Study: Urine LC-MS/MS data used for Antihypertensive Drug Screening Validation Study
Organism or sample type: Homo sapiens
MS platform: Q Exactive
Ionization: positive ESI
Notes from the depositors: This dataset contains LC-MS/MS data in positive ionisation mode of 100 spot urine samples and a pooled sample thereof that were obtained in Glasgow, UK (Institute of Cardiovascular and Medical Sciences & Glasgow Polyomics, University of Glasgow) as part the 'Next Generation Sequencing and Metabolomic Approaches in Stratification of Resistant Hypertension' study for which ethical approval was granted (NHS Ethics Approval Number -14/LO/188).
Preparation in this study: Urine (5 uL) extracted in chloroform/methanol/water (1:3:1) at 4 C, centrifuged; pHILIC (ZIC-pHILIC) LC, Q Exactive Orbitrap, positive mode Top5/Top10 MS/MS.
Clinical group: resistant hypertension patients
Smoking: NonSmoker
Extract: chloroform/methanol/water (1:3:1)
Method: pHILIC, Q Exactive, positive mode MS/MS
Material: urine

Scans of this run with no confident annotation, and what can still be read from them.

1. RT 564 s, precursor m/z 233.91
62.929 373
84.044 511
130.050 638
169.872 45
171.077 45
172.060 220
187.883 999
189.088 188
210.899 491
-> Likely inorganic or metal-containing ion.

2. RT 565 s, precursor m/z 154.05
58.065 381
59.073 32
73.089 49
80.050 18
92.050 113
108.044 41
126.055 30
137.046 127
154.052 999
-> By mass alone: 137.046 C5H5N4O+, 126.055 C6H8NO2+, 108.044 C6H6NO+, 92.050 C6H6N+. Formula: undetermined. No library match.

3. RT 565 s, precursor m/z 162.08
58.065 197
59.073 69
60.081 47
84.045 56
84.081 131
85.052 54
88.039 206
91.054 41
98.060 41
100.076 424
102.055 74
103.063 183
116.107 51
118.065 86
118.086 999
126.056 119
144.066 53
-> By mass alone: 118.065 C8H8N+, 116.107 C6H14NO+, 100.076 C5H10NO+, 84.081 C5H10N+, 58.065 C3H8N+. Formula: undetermined. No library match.
